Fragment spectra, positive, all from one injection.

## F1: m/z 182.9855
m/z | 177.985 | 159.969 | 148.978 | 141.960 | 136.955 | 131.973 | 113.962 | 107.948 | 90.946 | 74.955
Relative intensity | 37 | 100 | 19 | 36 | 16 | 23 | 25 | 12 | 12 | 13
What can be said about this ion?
Likely inorganic or metal-containing ion. A better scan would help confirm this. Confidence 0.78. Eluted at 11.2 min.

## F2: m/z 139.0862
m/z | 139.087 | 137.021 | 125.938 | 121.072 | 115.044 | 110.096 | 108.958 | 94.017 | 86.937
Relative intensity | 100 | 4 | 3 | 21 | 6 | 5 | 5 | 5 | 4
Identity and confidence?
The ion is C7H11N2O+. A better scan would help confirm this. Eluted at 11.3 min.

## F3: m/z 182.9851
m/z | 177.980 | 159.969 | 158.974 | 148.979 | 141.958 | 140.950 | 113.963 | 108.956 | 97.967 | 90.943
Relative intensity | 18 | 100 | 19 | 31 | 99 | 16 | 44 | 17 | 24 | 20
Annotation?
Likely inorganic or metal-containing ion. A better scan would help confirm this. Confidence 0.78. Eluted at 11.3 min.

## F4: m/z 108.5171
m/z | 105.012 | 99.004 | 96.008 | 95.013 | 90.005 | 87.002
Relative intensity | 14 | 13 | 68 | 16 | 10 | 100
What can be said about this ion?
No formula scored well. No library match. Eluted at 11.4 min.

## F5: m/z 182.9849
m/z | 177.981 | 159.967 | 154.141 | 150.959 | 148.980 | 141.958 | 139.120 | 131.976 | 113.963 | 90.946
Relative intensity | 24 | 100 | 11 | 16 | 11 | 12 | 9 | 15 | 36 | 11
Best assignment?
Likely inorganic or metal-containing ion. A better scan would help confirm this. Confidence 0.78. Eluted at 11.4 min.

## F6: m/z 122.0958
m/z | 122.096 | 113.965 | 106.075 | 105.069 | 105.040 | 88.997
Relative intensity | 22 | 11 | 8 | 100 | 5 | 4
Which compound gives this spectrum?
The ion is C8H12N+. A better scan would help confirm this. Confidence 0.98. Eluted at 11.4 min.
Fragment ions: 122.096: C8H12N+ (precursor); 105.069: C8H9+

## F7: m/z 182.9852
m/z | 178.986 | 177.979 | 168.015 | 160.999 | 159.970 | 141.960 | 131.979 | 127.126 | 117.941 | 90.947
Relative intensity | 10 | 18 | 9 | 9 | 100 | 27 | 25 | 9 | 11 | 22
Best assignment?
Likely inorganic or metal-containing ion. A better scan would help confirm this. Confidence 0.78. Eluted at 11.4 min.

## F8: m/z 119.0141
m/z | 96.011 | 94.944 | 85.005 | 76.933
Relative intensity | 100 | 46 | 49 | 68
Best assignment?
Likely inorganic or metal-containing ion. A better scan would help confirm this. Confidence 0.78. Eluted at 11.5 min.

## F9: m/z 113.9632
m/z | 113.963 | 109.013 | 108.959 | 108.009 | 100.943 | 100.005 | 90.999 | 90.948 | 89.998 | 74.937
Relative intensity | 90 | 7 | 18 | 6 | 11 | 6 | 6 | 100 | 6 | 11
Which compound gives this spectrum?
Likely inorganic or metal-containing ion. Confidence 0.80. Eluted at 11.5 min.

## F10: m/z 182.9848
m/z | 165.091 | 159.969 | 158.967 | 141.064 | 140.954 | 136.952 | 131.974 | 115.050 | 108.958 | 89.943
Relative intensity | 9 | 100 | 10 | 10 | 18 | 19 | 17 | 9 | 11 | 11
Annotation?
Likely inorganic or metal-containing ion. A better scan would help confirm this. Confidence 0.78. Eluted at 11.5 min.

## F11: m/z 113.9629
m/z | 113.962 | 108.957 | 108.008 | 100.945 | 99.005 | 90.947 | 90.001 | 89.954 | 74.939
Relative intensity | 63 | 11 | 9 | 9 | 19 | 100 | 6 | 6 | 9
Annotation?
Likely inorganic or metal-containing ion. Confidence 0.80. Eluted at 11.5 min.

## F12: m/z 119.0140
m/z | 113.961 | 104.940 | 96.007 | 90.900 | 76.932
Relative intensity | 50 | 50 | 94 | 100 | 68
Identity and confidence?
Likely inorganic or metal-containing ion. Confidence 0.80. Eluted at 11.5 min.

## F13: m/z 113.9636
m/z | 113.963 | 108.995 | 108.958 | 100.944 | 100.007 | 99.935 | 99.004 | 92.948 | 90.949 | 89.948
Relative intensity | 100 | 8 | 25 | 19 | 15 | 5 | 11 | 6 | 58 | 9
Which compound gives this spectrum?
Likely inorganic or metal-containing ion. Confidence 0.80. Eluted at 11.5 min.

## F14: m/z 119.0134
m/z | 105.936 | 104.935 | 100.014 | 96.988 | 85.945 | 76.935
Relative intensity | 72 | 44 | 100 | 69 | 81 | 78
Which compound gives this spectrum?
Likely inorganic or metal-containing ion. A better scan would help confirm this. Confidence 0.64. Eluted at 11.6 min.

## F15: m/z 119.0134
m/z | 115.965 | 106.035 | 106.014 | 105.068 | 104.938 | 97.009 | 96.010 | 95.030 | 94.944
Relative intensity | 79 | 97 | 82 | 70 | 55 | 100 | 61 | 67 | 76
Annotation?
Likely inorganic or metal-containing ion. A better scan would help confirm this. Confidence 0.76. Eluted at 11.6 min.

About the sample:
Organism listed for the study: Escherichia coli
Mass spectrometer: maXis 4G
Study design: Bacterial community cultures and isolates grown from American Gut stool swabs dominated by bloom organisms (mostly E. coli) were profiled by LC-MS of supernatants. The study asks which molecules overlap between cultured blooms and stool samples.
Extract: solid-phase extraction, methanol eluate
Material: culture supernatant
Medium: tryptic soy broth
Title: AMG Bloom Attack
MassIVE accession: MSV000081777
